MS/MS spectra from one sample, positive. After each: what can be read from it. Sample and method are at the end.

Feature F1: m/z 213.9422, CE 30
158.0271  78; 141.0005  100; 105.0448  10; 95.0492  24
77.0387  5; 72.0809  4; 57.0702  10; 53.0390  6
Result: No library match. No confident formula. The spectrum may be mixed. Elutes at 177 s.

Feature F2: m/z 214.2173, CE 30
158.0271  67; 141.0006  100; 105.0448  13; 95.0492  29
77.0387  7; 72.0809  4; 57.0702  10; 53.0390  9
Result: Ion formula probably C13H28NO+. Some main peaks are unassigned, so the spectrum may be mixed. The spectrum may be mixed. Elutes at 178 s.

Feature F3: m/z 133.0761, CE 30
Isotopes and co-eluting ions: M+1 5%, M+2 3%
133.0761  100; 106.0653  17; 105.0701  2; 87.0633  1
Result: C8H9N2+; most likely C8H8N2 as [M+H]+. No structure assigned. Elutes at 193 s.
Annotated peaks: m/z 106.0653 C7H8N+ loss of HCN; m/z 133.0761 precursor

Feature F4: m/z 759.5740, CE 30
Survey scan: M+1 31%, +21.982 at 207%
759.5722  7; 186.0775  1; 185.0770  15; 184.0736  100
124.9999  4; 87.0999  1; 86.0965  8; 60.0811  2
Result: Tentatively the lipid PC 34:2 (C42H80NO8P, [M+H]+). The selected precursor is its M+1 isotope peak. Elutes at 220 s.

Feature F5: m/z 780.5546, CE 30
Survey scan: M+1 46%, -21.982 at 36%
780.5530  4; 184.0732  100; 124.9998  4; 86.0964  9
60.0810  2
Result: Ion formula probably C42H80NNaO8P+. This ion alone may not settle the call. Elutes at 260 s.
Annotated peaks: m/z 86.0964 C5H12N+; m/z 780.5530 precursor

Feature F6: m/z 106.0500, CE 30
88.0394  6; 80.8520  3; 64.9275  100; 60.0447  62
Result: C3H8NO3+; most likely C3H7NO3 as [M+H]+. No structure assigned. Some main peaks are unassigned, so the spectrum may be mixed. Elutes at 271 s.

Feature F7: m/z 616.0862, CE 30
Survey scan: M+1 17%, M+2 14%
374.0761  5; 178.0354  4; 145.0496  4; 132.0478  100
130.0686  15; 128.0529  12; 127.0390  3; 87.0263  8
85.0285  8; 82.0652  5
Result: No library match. No confident formula. By mass alone: 85.0285 C4H5O2+, 82.0652 C5H8N+. Elutes at 344 s.

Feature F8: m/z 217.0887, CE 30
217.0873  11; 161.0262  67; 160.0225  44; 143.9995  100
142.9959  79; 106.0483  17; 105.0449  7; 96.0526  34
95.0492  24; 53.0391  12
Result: Probably not a sample metabolite as such: magnesium adduct ion, MgC4H16N3O4Na+. Elutes at 355 s.

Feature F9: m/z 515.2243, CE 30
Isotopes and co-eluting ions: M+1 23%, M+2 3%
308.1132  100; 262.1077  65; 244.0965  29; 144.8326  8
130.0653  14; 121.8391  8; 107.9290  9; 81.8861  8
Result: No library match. Ranked ion formulas (unconfirmed): C23H35N2O11+ (70% of fragment height). Assuming C23H35N2O11+: main product ions: 308.1132 C15H18NO6+, 262.1077 C14H16NO4+, 244.0965 C14H14NO3+, 130.0653 C9H8N+. Elutes at 382 s.

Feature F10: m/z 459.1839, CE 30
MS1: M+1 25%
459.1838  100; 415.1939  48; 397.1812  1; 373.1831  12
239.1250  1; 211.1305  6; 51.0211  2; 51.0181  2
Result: C19H32NaO11+; most likely C19H32O11 as [M+Na]+. No structure assigned. Elutes at 401 s.
Annotated peaks: m/z 211.1305 C10H20NaO3+; m/z 373.1831 C16H30NaO8+ loss of C3H2O3; m/z 415.1939 C18H32NaO9+ loss of CO2; m/z 459.1838 precursor

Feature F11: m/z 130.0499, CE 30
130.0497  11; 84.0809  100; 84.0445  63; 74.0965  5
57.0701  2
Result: C5H8NO3+; most likely C5H7NO3 as [M+H]+. No structure assigned. The spectrum may be mixed. Elutes at 421 s.

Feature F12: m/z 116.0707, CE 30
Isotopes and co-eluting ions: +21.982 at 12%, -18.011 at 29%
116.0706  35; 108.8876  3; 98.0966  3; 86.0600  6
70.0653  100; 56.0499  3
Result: C5H10NO2+; most likely C5H9NO2 as [M+H]+. No structure assigned. Likely class: Carboxylic acids and derivatives. Elutes at 433 s.
Annotated peaks: m/z 70.0653 C4H8N+ loss of CH2O2; m/z 86.0600 C4H8NO+ loss of CH2O; m/z 116.0706 precursor
Candidates for C5H9NO2 [M+H]+, with the chance of each: 28% 1-methylazetidine-2-carboxylic acid, CN1CCC1C(=O)O; 3% Proline, O=C(O)C1CCCN1; 3% 2-amino-3-methylbut-3-enoic acid, C=C(C)C(N)C(=O)O; 66% none of these

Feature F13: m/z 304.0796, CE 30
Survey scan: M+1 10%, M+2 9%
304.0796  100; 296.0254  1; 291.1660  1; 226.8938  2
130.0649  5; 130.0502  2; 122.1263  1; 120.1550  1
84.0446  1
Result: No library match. No confident formula. By mass alone: 130.0649 C9H8N+, 130.0502 C5H8NO3+, 84.0446 C4H6NO+. Elutes at 440 s.

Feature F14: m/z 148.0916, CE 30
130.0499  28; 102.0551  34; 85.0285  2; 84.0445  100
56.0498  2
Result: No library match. No confident formula. The spectrum may be mixed. Elutes at 520 s.

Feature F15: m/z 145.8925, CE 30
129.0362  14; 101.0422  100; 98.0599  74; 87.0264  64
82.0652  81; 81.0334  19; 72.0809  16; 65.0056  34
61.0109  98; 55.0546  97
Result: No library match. No confident formula. The spectrum may be mixed. Elutes at 520 s.

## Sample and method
Organism: Arabidopsis thaliana
Instrument: Thermo Q Exactive HF hybrid Orbitrap
Sample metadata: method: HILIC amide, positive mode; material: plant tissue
Title: Arabidopsis Nit1 knockout metabolomics
Repository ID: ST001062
